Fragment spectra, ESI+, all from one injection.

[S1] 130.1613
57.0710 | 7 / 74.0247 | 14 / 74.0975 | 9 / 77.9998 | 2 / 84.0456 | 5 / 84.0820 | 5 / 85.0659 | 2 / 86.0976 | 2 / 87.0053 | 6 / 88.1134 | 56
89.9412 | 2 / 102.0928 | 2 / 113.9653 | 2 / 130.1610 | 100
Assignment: Neutral losses: C3H6 to 88.1134, C4H8 to 74.0975. Low-mass fragments fit 74.0975 C4H12N+. RT 3.8 min.

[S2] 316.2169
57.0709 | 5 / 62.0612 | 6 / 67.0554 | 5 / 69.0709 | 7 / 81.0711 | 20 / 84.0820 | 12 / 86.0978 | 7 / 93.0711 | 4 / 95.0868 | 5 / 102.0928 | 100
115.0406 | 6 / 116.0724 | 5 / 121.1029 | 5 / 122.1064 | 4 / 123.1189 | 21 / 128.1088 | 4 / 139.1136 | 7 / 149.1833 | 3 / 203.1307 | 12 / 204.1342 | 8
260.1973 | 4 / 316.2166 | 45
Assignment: Low-mass fragments fit 69.0709 C5H9+, 57.0709 C4H9+. RT 3.7 min.

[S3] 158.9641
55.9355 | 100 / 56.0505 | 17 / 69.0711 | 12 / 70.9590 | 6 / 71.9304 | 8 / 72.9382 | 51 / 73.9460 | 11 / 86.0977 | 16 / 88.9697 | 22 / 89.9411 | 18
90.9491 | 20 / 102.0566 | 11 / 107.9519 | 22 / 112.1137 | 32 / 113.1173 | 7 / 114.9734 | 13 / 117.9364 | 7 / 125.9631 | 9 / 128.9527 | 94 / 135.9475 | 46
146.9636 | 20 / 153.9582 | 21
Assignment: Likely inorganic or metal-containing ion. RT 3.7 min.

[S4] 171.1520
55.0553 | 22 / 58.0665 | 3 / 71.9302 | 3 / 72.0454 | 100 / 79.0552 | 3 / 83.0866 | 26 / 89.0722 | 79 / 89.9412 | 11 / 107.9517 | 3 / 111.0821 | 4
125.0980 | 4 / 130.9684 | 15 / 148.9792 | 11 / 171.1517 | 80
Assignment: Low-mass fragments fit 83.0866 C6H11+, 72.0454 C3H6NO+. RT 3.9 min.

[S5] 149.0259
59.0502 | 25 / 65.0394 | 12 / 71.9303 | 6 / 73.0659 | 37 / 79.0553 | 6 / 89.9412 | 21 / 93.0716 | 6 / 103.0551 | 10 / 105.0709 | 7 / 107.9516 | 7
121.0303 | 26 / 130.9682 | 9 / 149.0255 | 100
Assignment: Neutral losses: CO to 121.0303. Low-mass fragments fit 73.0659 C4H9O+. RT 3.8 min.

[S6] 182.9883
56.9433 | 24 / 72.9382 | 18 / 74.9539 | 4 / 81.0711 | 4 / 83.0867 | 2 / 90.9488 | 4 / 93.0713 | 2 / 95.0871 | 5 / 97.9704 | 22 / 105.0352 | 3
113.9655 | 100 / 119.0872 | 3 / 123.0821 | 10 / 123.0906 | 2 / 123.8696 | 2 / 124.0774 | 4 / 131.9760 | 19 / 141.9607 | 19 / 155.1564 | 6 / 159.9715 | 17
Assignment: Likely inorganic or metal-containing ion. RT 3.7 min.

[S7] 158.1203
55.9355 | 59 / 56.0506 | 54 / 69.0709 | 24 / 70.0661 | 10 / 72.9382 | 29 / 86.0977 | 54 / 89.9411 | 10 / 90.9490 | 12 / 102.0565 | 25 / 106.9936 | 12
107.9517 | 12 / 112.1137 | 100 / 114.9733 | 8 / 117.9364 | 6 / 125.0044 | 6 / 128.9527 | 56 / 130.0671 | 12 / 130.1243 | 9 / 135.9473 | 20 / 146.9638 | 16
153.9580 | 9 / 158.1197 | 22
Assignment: Neutral losses: CH2O2 to 112.1137, C4H8 to 102.0565. Low-mass fragments fit 70.0661 C4H8N+, 69.0709 C5H9+. RT 3.7 min.

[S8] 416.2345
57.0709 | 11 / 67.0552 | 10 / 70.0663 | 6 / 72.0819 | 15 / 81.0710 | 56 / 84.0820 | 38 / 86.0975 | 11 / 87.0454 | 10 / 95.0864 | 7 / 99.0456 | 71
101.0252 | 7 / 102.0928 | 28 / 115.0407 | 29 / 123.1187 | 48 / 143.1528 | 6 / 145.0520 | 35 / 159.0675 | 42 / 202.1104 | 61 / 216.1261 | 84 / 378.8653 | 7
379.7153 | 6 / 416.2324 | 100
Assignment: Low-mass fragments fit 95.0864 C7H11+, 86.0975 C5H12N+, 81.0710 C6H9+, 67.0552 C5H7+, 57.0709 C4H9+. RT 3.8 min.

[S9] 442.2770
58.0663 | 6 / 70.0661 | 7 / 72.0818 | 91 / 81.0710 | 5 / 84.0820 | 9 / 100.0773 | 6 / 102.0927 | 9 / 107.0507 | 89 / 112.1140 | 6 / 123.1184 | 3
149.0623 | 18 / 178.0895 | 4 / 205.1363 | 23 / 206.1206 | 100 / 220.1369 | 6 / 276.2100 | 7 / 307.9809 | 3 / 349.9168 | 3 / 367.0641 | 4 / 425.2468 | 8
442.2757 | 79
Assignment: Low-mass fragments fit 72.0818 C4H10N+, 70.0661 C4H8N+. RT 3.8 min.

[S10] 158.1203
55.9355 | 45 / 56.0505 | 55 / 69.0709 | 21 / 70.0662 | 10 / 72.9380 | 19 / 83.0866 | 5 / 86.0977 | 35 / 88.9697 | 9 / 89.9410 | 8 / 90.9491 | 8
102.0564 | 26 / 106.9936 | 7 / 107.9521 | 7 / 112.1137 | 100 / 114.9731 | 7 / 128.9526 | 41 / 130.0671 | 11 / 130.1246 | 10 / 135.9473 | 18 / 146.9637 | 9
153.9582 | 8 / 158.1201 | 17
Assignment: Neutral losses: CH2O2 to 112.1137, C4H8 to 102.0564. Low-mass fragments fit 70.0662 C4H8N+, 69.0709 C5H9+, 56.0505 C3H6N+. RT 3.8 min.

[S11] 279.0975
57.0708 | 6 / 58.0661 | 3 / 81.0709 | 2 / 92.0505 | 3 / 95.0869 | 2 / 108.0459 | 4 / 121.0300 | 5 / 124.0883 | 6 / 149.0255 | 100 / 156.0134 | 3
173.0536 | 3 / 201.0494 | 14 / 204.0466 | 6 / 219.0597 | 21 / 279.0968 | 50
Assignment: Neutral losses: C6H6 to 201.0494. Low-mass fragments fit 57.0708 C4H9+. RT 3.8 min.

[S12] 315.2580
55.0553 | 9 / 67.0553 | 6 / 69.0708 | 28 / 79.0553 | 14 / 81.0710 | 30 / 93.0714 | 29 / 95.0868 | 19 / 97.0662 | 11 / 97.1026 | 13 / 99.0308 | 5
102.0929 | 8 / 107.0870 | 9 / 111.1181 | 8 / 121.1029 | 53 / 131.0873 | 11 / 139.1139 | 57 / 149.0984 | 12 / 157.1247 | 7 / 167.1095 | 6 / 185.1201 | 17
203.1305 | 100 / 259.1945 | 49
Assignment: Neutral losses: C4H8 to 259.1945. Low-mass fragments fit 81.0710 C6H9+, 79.0553 C6H7+, 69.0708 C5H9+, 67.0553 C5H7+, 55.0553 C4H7+. RT 3.8 min.

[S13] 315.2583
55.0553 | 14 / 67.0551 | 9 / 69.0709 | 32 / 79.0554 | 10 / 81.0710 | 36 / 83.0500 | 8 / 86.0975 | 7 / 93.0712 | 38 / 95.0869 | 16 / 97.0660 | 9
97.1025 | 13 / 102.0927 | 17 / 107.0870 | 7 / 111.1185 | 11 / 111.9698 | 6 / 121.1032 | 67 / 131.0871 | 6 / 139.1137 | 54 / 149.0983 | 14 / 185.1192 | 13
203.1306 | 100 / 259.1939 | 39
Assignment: Low-mass fragments fit 97.0660 C6H9O+, 86.0975 C5H12N+, 83.0500 C5H7O+, 81.0710 C6H9+, 69.0709 C5H9+, 67.0551 C5H7+. RT 3.8 min.

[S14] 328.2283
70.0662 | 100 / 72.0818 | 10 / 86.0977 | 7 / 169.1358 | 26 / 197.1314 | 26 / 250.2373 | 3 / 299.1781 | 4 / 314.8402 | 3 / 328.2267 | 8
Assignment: Candidate ion formulas, none certain: C21H30NO2+ 0.71. If right, neutral C21H29NO2, [M+H]+. Under C21H30NO2+: peaks explained: 86.0977 C5H12N+, 72.0818 C4H10N+, 70.0662 C4H8N+. RT 3.9 min.

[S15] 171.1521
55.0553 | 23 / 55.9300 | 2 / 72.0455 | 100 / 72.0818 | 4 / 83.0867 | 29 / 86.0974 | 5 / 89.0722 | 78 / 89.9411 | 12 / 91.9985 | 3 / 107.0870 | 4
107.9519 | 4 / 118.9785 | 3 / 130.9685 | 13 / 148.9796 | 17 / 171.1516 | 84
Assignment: Low-mass fragments fit 83.0867 C6H11+, 72.0455 C3H6NO+. RT 3.7 min.

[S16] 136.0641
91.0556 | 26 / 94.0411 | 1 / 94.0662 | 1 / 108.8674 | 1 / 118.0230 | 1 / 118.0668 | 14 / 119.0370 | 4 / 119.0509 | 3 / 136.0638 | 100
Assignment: Neutral losses: NH3 to 119.0370. Low-mass fragments fit 94.0662 C6H8N+. RT 3.8 min.

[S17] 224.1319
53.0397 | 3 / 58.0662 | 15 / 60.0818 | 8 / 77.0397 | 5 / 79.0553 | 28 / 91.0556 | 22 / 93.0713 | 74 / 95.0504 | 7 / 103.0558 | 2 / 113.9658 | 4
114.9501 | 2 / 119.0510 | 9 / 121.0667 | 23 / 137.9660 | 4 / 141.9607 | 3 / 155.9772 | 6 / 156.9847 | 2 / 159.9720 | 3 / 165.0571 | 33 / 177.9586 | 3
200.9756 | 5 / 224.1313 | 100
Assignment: Neutral losses: C3H9N to 165.0571. Low-mass fragments fit 60.0818 C3H10N+, 58.0662 C3H8N+. RT 3.8 min.

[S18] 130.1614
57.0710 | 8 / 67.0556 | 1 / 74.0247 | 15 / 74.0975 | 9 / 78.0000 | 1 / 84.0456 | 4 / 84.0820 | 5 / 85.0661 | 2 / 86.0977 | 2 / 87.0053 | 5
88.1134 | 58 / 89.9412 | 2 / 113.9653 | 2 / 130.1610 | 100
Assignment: Neutral losses: C3H6 to 88.1134, C4H8 to 74.0975. Low-mass fragments fit 74.0975 C4H12N+. RT 3.8 min.

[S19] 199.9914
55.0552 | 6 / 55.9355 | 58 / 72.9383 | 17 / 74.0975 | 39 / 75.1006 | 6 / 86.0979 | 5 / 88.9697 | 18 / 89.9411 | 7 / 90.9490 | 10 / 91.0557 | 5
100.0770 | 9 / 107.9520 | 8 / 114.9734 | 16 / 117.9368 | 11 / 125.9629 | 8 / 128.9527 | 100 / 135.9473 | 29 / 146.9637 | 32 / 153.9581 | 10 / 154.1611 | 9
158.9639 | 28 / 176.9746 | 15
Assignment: Likely inorganic or metal-containing ion. RT 3.7 min.

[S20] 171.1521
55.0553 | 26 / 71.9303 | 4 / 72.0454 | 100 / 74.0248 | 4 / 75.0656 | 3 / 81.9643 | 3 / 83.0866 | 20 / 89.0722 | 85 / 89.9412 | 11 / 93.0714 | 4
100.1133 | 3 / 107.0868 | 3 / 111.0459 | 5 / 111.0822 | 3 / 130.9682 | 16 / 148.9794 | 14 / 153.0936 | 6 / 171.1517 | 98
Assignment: Low-mass fragments fit 83.0866 C6H11+, 72.0454 C3H6NO+. RT 3.8 min.

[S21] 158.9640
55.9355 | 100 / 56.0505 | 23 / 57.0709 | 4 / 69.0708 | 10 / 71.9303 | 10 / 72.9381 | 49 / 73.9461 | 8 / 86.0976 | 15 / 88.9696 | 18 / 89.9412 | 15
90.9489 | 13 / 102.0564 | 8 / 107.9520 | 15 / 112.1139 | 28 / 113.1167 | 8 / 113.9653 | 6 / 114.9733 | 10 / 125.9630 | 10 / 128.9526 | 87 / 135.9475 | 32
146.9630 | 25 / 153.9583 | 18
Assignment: Likely inorganic or metal-containing ion. RT 3.8 min.

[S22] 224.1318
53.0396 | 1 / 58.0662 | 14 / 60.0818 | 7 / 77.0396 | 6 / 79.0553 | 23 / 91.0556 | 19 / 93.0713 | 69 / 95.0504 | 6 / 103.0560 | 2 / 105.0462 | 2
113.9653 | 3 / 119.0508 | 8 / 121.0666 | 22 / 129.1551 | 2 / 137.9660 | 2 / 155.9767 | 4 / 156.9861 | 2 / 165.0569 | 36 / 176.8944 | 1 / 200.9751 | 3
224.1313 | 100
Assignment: Neutral losses: C3H9N to 165.0569. Low-mass fragments fit 60.0818 C3H10N+. RT 3.8 min.

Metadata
Source: Mus musculus
Instrument: Q Exactive
Project: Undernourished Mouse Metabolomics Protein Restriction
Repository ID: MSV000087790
